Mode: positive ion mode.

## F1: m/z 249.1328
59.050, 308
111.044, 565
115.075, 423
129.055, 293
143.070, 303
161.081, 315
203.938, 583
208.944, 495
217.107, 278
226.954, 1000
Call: Ion C11H21O6+, likely [M+H]+ of C11H20O6; structure open. tR 146 s.
Peaks: 59.050 = C3H7O+ (C8H14O5 lost); 111.044 = C6H7O2+ (C5H14O4 lost); 115.075 = C6H11O2+ (C5H10O4 lost); 129.055 = C6H9O3+ (C5H12O3 lost); 143.070 = C7H11O3+ (C4H10O3 lost); 161.081 = C7H13O4+ (C4H8O2 lost); 217.107 = C10H17O5+ (CH4O lost)
Structure candidates for C11H20O6 [M+H]+, most likely first: 6-O-[2-(2-hydroxyethoxy)ethyl] 1-O-methyl hexanedioate, COC(=O)CCCCC(=O)OCCOCCO (in silico) (0.07); O=C(O)CCCCCC(=O)OCCOCCO (in silico) (0.04); COCCOC(=O)CCCCC(=O)OCCO (in silico) (0.03); something else (0.86)

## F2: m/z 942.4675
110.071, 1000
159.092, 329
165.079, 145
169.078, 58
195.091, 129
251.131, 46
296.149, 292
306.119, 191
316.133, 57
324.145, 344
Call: [M+H]+ of C43H63N11O13; a weak lead is CC(C)CC(NC(=O)C(CC(C)C)NC(=O)C(CO)NC(=O)C(C)NC(=O)C(CO)NC(=O)C(CCC(=O)O)NC(=O)C(Cc1c[nH]c2ccccc12)NC(=O)C(N)Cc1cnc[nH]1)C(=O)O or something close to it. tR 149 s.
Peaks: 110.071 = C5H8N3+; 159.092 = C10H11N2+; 165.079 = C9H11NO2+•; 195.091 = C13H11N2+
Structure candidates for C43H63N11O13 [M+H]+, most likely first: CC(C)CC(NC(=O)C(CC(C)C)NC(=O)C(CO)NC(=O)C(C)NC(=O)C(CO)NC(=O)C(CCC(=O)O)NC(=O)C(Cc1c[nH]c2ccccc12)NC(=O)C(N)Cc1cnc[nH]1)C(=O)O (0.67); something else (0.33)

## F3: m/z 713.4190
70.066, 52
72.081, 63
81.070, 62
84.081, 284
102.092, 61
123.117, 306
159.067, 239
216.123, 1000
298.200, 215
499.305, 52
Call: Best ion formula, uncertain: C36H61N2O12+. tR 149 s.
Peaks: 70.066 = C4H8N+; 72.081 = C4H10N+; 81.070 = C6H9+; 84.081 = C5H10N+; 102.092 = C5H12NO+; 123.117 = C9H15+; 159.067 = C10H9NO+•; 216.123 = C10H18NO4+; 298.200 = C16H28NO4+; 499.305 = C25H43N2O8+

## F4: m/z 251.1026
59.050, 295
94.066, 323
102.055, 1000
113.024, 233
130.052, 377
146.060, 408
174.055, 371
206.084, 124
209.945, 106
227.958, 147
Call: Ion C12H15N2O4+, likely [M+H]+ of C12H14N2O4; structure open. Class: Carboxylic acids and derivatives. This scan alone may not settle the call. tR 150 s.
Peaks: 59.050 = C3H7O+ (C9H8N2O3 lost); 94.066 = C6H8N+ (C6H7NO4 lost); 102.055 = C4H8NO2+ (C8H7NO2 lost); 113.024 = C5H5O3+ (C7H10N2O lost); 130.052 = C8H6N2+•; 146.060 = C9H8NO+ (C3H7NO3 lost); 174.055 = C10H8NO2+ (C2H7NO2 lost)
Structure candidates for C12H14N2O4 [M+H]+, most likely first: methyl 4-(2-aminophenyl)-2-formamido-4-oxobutanoate, COC(=O)C(CC(=O)c1ccccc1N)NC=O (0.31); something else (0.69)

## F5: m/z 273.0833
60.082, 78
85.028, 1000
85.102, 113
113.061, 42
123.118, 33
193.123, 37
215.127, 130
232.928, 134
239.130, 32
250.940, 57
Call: Ion C12H14N2NaO4+, likely [M+Na]+ of C12H14N2O4; structure open. Another ion of the same compound would help confirm this. tR 150 s.
Peaks: 60.082 = C3H10N+; 85.028 = C4H5O2+ (C8H9N2NaO2 lost); 113.061 = C6H9O2+ (C6H5N2NaO2 lost)

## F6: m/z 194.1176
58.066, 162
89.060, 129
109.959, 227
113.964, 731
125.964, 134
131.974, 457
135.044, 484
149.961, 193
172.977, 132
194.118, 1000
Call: Best ion formula, uncertain: C11H16NO2+. Much of the strong signal is not assigned to this ion. tR 150 s.

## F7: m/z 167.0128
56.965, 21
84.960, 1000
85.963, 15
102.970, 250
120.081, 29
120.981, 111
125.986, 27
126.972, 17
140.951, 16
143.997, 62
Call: Likely inorganic or metal-containing ion. tR 151 s.

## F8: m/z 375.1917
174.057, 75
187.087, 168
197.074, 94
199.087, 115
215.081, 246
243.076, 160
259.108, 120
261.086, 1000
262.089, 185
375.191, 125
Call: Best ion formula, uncertain: C20H27N2O5+. This scan alone may not settle the call. tR 151 s.
Peaks: 187.087 = C11H11N2O+ (C9H16O4 lost); 199.087 = C12H11N2O+ (C8H16O4 lost); 215.081 = C12H11N2O2+ (C8H16O3 lost); 243.076 = C13H11N2O3+ (C7H16O2 lost); 259.108 = C14H15N2O3+ (C6H12O2 lost); 261.086 = C13H13N2O4+ (C7H14O lost); 375.191 = precursor
Structure candidates for C20H26N2O5 [M+H]+, most likely first: CC(C)CC1(C(=O)O)NC(c2ccccc2O)C2C(=O)N(C(C)C)C(=O)C21 (0.10); something else (0.90)

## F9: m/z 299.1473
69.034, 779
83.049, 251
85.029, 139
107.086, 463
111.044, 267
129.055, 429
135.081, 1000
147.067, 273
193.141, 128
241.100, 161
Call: Best ion formula, uncertain: C15H23O6+. This scan alone may not settle the call. tR 152 s.
Peaks: 69.034 = C4H5O+; 83.049 = C5H7O+; 85.029 = C4H5O2+; 107.086 = C8H11+ (C7H12O6 lost); 111.044 = C6H7O2+ (C9H16O4 lost); 129.055 = C6H9O3+ (C9H14O3 lost); 135.081 = C9H11O+ (C6H12O5 lost)

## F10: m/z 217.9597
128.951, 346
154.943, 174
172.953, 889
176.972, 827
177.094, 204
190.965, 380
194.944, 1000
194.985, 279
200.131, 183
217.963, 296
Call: Likely inorganic or metal-containing ion. tR 153 s.

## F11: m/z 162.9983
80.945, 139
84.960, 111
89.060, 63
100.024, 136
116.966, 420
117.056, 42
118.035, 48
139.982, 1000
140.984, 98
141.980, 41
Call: Likely inorganic or metal-containing ion. tR 155 s.

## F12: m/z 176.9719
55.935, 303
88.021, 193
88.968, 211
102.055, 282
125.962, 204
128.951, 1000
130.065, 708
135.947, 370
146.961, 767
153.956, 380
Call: Likely inorganic or metal-containing ion. tR 157 s.

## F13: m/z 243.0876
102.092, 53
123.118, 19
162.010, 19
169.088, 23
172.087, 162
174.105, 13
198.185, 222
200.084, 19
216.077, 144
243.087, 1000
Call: [M+H]+ of C12H10N4O2: lumichrome, Cc1cc2nc3[nH]c(=O)[nH]c(=O)c3nc2cc1C. tR 157 s.
Peaks: 172.087 = C10H10N3+ (C2HNO2 lost); 216.077 = C11H10N3O2+ (HCN lost); 243.087 = precursor
Structure candidates for C12H10N4O2 [M+H]+, most likely first: lumichrome, Cc1cc2nc3[nH]c(=O)[nH]c(=O)c3nc2cc1C (0.95); something else (0.05)

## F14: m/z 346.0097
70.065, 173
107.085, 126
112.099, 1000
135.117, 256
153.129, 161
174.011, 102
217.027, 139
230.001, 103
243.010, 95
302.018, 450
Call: Reads as iron adduct ion (FeC10H14N2O8+). This scan alone may not settle the call. tR 157 s.

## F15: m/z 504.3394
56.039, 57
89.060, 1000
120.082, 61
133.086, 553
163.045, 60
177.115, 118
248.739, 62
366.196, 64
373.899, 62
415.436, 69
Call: Tentatively CCOCCOCCOCCOCCOCCOCCOCCOCCOCCOCCO (C22H46O11, [M+NH4]+). tR 158 s.
Peaks: 89.060 = C4H9O2+; 133.086 = C6H13O3+; 177.115 = C11H15NO+•
Structure candidates for C22H46O11 [M+NH4]+, most likely first: CCOCCOCCOCCOCCOCCOCCOCCOCCOCCOCCO (0.60); OCCOCCOCCOCCOCCCCOCCOCCOCCOCCOCCO (0.03); something else (0.37)

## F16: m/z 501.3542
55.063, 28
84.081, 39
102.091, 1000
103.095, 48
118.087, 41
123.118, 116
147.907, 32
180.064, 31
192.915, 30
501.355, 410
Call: Fragments with one fitting formula: 123.118 C9H15+. Tentative formulas, best first: C26H49N2O7+, score 0.12. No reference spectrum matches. tR 158 s.

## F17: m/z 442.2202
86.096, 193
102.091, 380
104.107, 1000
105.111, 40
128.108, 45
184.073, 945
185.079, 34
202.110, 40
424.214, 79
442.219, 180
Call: A weak lead: LPC 10:1;O2, C18H36NO9P, [M+H]+. tR 159 s.
Peaks: 86.096 = C5H12N+; 102.091 = C5H12NO+; 104.107 = C5H14NO+; 184.073 = C5H15NO4P+; 442.219 = precursor

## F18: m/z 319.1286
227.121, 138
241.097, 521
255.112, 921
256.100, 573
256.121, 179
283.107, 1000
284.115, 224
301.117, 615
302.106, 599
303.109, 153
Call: Ion C16H19N2O5+, likely [M+H]+ of C16H18N2O5; structure open. tR 159 s.
Peaks: 241.097 = C14H13N2O2+ (C2H6O3 lost); 255.112 = C15H15N2O2+ (CH2O2 + H2O lost); 256.121 = C15H16N2O2+•; 283.107 = C16H15N2O3+ (2 H2O lost); 284.115 = C16H16N2O3+•; 301.117 = C16H17N2O4+ (H2O lost)
Structure candidates for C16H18N2O5 [M+H]+, most likely first: C=CC1=C(C)C(=O)NC1=CC1(O)NC(=O)C(CCC(=O)O)=C1C (0.16); C=CC1=C(C)C(=O)NC1(O)C=C1NC(=O)C(CCC(=O)O)=C1C (0.15); C=CC1=C(C)C(O)(C=C2NC(=O)C(CCC(=O)O)=C2C)NC1=O (0.12); C=CC1=C(C)C(=CC2(O)NC(=O)C(CCC(=O)O)=C2C)NC1=O (0.12); something else (0.45)

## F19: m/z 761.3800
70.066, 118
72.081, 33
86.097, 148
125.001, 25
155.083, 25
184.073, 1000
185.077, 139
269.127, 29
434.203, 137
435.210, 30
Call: Fragments with one fitting formula: 86.097 C5H12N+, 70.066 C4H8N+. No confident formula. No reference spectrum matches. tR 160 s.

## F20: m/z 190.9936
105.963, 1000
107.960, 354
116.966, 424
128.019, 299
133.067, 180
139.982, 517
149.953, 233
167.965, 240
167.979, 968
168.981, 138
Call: Likely inorganic or metal-containing ion. tR 161 s.

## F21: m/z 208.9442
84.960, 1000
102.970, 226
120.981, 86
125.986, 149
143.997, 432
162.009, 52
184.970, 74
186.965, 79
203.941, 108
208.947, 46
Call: Likely inorganic or metal-containing ion. tR 161 s.

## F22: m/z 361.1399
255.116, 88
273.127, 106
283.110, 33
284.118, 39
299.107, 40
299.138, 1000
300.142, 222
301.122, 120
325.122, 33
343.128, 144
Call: Ion C18H21N2O6+, likely [M+H]+ of C18H20N2O6; structure open. This scan alone may not settle the call. tR 163 s.
Peaks: 299.138 = C17H19N2O3+ (CH2O3 lost); 343.128 = C18H19N2O5+ (H2O lost)

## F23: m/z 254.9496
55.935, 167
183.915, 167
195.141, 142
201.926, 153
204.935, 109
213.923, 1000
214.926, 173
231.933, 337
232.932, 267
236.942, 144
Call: Likely inorganic or metal-containing ion. tR 163 s.

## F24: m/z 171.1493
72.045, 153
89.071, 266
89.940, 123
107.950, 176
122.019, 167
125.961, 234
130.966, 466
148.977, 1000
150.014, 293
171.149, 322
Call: Best ion formula, uncertain: C9H19N2O+. This scan alone may not settle the call. Much of the strong signal is not assigned to this ion. tR 164 s.

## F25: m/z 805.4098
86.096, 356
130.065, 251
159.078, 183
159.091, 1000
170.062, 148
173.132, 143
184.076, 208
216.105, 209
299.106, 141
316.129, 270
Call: [M+H]+ of C37H56N8O12; a weak lead is CC(C)CC(NC(=O)C(C)NC(=O)C(CO)NC(=O)C(CC(C)C)NC(=O)C(Cc1c[nH]c2ccccc12)NC(=O)C(CCC(=O)O)NC(=O)C(N)CO)C(=O)O or something close to it. Class: Polypeptides. tR 165 s.
Peaks: 86.096 = C5H12N+; 130.065 = C9H8N+; 159.078 = C9H9N3+•; 159.091 = C10H11N2+; 173.132 = C13H17+; 184.076 = C12H10NO+

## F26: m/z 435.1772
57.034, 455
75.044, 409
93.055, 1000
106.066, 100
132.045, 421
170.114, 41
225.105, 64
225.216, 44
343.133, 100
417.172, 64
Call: Best ion formula, uncertain: C21H27N2O8+. tR 166 s.
Peaks: 57.034 = C3H5O+; 75.044 = C3H7O2+; 93.055 = C3H9O3+; 106.066 = C7H8N+; 132.045 = C8H6NO+
Structure candidates for C21H26N2O8 [M+H]+, most likely first: O=C(Nc1ccc(Cc2ccc(NC(=O)OCC(O)CO)cc2)cc1)OCC(O)CO (in silico) (0.18); something else (0.82)

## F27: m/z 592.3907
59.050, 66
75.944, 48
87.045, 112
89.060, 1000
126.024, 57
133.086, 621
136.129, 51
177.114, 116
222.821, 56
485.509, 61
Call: Ion C26H58NO13+, likely [M+NH4]+ of C26H54O13; structure open. tR 166 s.
Peaks: 59.050 = C3H7O+; 87.045 = C4H7O2+; 89.060 = C4H9O2+; 133.086 = C6H13O3+; 177.114 = C11H15NO+•
Structure candidates for C26H54O13 [M+NH4]+, most likely first: CCOCCOCCOCCOCCOCCOCCOCCOCCOCCOCCOCCOCCO (0.16); OCCOCCOCCOCCOCCOCCCCOCCOCCOCCOCCOCCOCCO (0.09); something else (0.75)

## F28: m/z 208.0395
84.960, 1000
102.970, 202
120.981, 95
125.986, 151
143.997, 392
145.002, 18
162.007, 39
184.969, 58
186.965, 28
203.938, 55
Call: Reads as calcium adduct ion (CaC7H10N3O2+). tR 166 s.

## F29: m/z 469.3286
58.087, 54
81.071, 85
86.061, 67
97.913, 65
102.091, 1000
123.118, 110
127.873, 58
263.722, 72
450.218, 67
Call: Best ion formula, uncertain: C25H45N2O6+. tR 167 s.
Peaks: 81.071 = C6H9+; 86.061 = C4H8NO+; 102.091 = C5H12NO+; 123.118 = C9H15+

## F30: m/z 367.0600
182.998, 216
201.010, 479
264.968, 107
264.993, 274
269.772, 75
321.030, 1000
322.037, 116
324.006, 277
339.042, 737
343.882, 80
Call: Precursor loses CH3NO to 322.037. Tentative formulas, best first: C15H15N2O7S+, score 0.49. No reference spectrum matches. tR 169 s.

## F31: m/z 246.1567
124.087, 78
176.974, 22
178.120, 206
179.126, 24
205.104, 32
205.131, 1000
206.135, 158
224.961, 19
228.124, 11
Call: Best ion formula, uncertain: C12H21N3NaO+. Another ion of the same compound would help confirm this. tR 169 s.
Peaks: 124.087 = C6H10N3+ (C6H11NaO lost); 178.120 = C9H17NNaO+ (C3H4N2 lost); 205.131 = C10H18N2NaO+ (C2H3N lost)

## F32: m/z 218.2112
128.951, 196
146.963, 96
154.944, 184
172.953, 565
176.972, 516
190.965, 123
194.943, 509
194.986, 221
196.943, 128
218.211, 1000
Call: Ion formula C12H28NO2+; adduct and structure open. This scan alone may not settle the call. Much of the strong signal is not assigned to this ion. tR 170 s.

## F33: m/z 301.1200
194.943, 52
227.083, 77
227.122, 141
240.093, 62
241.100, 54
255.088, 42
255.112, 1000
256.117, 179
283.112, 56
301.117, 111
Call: Ion C16H17N2O4+, likely [M+H]+ of C16H16N2O4; structure open. This scan alone may not settle the call. tR 172 s.
Peaks: 227.083 = C13H11N2O2+ (C3H6O2 lost); 255.112 = C15H15N2O2+ (CH2O2 lost); 301.117 = precursor

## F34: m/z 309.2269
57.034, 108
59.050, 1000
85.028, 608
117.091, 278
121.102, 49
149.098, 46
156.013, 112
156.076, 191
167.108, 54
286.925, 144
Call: Tentatively PPG (5), CC(O)COC(C)COC(C)COC(C)COC(C)CO (C15H32O6, [M+H]+). tR 172 s.
Peaks: 57.034 = C3H5O+; 59.050 = C3H7O+; 85.028 = C4H5O2+; 117.091 = C6H13O2+ (C9H20O4 lost); 121.102 = C9H13+ (C6H20O6 lost)
Structure candidates for C15H32O6 [M+H]+, most likely first: PPG (5), CC(O)COC(C)COC(C)COC(C)COC(C)CO (0.59); CC(O)COCC(C)OC(C)COCC(C)OC(C)CO (0.03); something else (0.38)

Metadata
Organism: Homo sapiens
Instrument: Q Exactive
Preparation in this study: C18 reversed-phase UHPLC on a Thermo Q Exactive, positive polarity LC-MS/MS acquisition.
Material: blood plasma
Method: C18 RP-UHPLC, positive mode, Q Exactive
Title: ONR HumanStudy
Accession: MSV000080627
